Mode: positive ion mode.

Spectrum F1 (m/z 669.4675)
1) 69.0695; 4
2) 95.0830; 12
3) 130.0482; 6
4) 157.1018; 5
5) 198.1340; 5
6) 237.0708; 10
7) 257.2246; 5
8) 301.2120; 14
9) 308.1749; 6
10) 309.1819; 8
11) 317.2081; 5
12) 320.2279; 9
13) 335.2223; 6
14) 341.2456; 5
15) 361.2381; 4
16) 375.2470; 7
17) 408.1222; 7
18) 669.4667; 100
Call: By mass alone: 157.1018 C12H13+, 69.0695 C5H9+. Eluted at 15.3 min.

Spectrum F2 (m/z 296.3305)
1) 55.0546; 51 <C4H7+>
2) 57.0705; 59 <C4H9+>
3) 58.0643; 100 <C3H8N+>
4) 67.0544; 26 <C5H7+>
5) 73.0467; 25
6) 86.0930; 28
7) 148.9901; 5
8) 167.0822; 38
9) 251.0877; 12
10) 266.0949; 8
11) 282.1220; 6
Call: Ion formula probably C20H42N+. Eluted at 15.3 min.

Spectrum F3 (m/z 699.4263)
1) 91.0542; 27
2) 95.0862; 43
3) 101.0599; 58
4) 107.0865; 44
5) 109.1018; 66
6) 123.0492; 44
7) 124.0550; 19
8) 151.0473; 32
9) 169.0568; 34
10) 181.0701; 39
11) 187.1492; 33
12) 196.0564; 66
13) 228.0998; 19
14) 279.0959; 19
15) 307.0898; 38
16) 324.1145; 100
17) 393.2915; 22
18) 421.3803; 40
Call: By mass alone: 109.1018 C8H13+, 101.0599 C5H9O2+, 95.0862 C7H11+, 91.0542 C7H7+. Commonly read as 91.0542 (benzyl or tropylium), though other structures fit. Eluted at 15.3 min.

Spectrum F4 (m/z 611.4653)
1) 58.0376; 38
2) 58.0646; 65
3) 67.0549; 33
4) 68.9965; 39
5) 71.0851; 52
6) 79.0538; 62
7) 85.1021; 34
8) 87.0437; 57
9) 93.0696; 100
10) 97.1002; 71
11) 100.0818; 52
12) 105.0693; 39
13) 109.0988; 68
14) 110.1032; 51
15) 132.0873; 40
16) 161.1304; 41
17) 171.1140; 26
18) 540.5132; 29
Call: Ion formula probably C39H63O5+. Much of the strong signal is not assigned to this ion. Eluted at 15.3 min.

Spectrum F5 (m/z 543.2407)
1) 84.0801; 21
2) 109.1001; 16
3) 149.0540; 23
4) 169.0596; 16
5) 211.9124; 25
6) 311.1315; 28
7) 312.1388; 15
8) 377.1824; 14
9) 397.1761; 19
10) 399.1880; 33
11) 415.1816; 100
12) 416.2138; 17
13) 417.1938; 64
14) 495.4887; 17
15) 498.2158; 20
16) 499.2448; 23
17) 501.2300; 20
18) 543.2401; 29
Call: Neutral losses: C2H2O to 501.2300. By mass alone: 84.0801 C5H10N+. Commonly read as 84.0801 (lysine or pipecolate immonium), though other structures fit. Eluted at 15.3 min.

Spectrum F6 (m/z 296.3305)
1) 55.0541; 100 <C4H7+>
2) 57.0679; 7
3) 58.0642; 30 <C3H8N+>
4) 58.0736; 37
5) 72.0417; 8
6) 83.0759; 21
7) 91.0535; 10
8) 178.0730; 9
9) 185.0937; 16
10) 226.0929; 18
11) 248.9835; 16
12) 249.9920; 4
13) 257.1332; 11
Call: Ion formula probably C20H42N+. Eluted at 15.3 min.

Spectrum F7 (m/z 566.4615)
1) 55.0533; 30 <C4H7+>
2) 57.0343; 20 <C3H5O+>
3) 57.0703; 100 <C4H9+>
4) 58.0653; 19
5) 67.0546; 22 <C5H7+>
6) 69.0699; 32 <C5H9+>
7) 72.0892; 16
8) 85.0993; 44
9) 86.1032; 17
10) 107.0847; 28 <C8H11+>
11) 108.0420; 34
12) 130.0706; 9
13) 251.1410; 11
14) 282.2724; 23
15) 311.2926; 30 <C20H39O2+>
16) 401.1810; 17
17) 427.3206; 18
18) 530.0282; 13
Call: Ion formula probably C30H64NO8+. A better scan would help confirm this. Eluted at 15.3 min.

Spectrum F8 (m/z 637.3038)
1) 55.0538; 63 <C4H7+>
2) 57.0700; 100 <C4H9+>
3) 71.0854; 29 <C5H11+>
4) 73.0466; 33
5) 98.9848; 25
6) 107.0823; 45
7) 109.0985; 51
8) 128.0593; 29
9) 135.1153; 28
10) 141.0659; 75 <C6H9N2O2+>
11) 147.1164; 85 <C11H15+>
12) 161.1302; 27
13) 163.0133; 41
14) 175.0131; 48
15) 199.0955; 24
16) 226.1570; 28 <C14H21NNa+>
17) 308.2923; 24 <C18H39NNaO+>
18) 337.0205; 45
Call: [M+Na]+ of C23H46N6O13; a weak lead is Neomycin, NCC1OC(OC2C(CO)OC(OC3C(O)C(N)CC(N)C3OC3OC(CN)C(O)C(O)C3N)C2O)C(N)C(O)C1O or something close to it. A better scan would help confirm this. Eluted at 15.3 min.
Chance of each structure for C23H46N6O13 [M+Na]+: 52% Neomycin, NCC1OC(OC2C(CO)OC(OC3C(O)C(N)CC(N)C3OC3OC(CN)C(O)C(O)C3N)C2O)C(N)C(O)C1O; 48% something else

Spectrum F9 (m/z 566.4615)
1) 67.0527; 8
2) 71.0847; 10 <C5H11+>
3) 73.0455; 7
4) 85.0640; 8 <C5H9O+>
5) 89.0591; 33
6) 113.9902; 5
7) 133.0855; 12
8) 141.1117; 5
9) 159.0606; 5
10) 188.1490; 5
11) 296.3283; 7
12) 310.3119; 7 <C20H40NO+>
13) 311.2925; 100 <C20H39O2+>
14) 312.2965; 16
15) 328.3427; 6
16) 349.1209; 7
17) 441.1924; 9
18) 550.3831; 7
Call: Ion formula probably C30H64NO8+. Eluted at 15.3 min.

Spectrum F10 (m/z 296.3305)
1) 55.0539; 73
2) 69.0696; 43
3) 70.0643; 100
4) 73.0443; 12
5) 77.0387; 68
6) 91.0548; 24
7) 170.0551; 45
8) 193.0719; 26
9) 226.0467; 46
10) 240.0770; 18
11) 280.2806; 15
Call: Ion formula probably C20H42N+. Eluted at 15.3 min.

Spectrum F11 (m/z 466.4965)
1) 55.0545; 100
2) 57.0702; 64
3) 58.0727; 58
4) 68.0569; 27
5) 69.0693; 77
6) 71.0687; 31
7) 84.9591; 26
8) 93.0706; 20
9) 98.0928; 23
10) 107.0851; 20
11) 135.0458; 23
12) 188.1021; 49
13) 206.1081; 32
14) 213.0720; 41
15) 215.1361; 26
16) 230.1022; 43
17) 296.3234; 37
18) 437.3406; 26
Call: Ion formula probably C31H64NO+. Eluted at 15.4 min.

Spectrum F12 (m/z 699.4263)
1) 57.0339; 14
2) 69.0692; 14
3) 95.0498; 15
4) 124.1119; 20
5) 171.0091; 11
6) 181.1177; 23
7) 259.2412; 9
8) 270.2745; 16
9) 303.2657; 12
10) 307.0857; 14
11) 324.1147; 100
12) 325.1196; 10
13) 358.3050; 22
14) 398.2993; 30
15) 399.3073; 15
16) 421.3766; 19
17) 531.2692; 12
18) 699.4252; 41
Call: By mass alone: 124.1119 C8H14N+, 95.0498 C6H7O+, 69.0692 C5H9+, 57.0339 C3H5O+. Eluted at 15.3 min.

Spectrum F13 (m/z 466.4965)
1) 55.0534; 6 <C4H7+>
2) 67.0545; 9 <C5H7+>
3) 71.0858; 8 <C5H11+>
4) 111.1155; 10
5) 117.0920; 6
6) 121.0994; 6
7) 133.1002; 4
8) 209.1281; 7
9) 233.1479; 7
10) 296.3297; 100 <C20H42N+>
11) 297.3333; 26
12) 423.2327; 5
13) 466.4940; 22 <C31H64NO+ precursor>
Call: Ion formula probably C31H64NO+. A better scan would help confirm this. Eluted at 15.4 min.

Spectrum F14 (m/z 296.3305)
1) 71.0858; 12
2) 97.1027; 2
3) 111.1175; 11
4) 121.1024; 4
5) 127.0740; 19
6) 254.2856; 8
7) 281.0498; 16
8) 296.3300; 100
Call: Ion formula probably C20H42N+. Eluted at 15.3 min.

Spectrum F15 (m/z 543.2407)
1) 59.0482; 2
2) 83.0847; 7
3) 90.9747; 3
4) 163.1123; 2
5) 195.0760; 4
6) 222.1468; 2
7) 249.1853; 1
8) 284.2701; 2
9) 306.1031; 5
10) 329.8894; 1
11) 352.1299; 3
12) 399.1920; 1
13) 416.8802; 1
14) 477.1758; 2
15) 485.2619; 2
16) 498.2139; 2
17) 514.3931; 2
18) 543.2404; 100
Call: By mass alone: 163.1123 C11H15O+, 83.0847 C6H11+, 59.0482 C3H7O+. Eluted at 15.3 min.

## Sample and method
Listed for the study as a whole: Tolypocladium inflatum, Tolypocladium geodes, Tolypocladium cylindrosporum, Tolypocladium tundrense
Acquired on: 6545 Q-TOF LC/MS
Preparation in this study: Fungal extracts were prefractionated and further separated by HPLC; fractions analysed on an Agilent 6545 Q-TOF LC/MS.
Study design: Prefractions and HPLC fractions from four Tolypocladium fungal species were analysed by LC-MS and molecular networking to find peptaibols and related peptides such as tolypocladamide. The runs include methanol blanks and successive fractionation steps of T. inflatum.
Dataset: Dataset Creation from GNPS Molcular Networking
Keywords: fungi, peptaibols, peptaibiotics, tolypocladamide
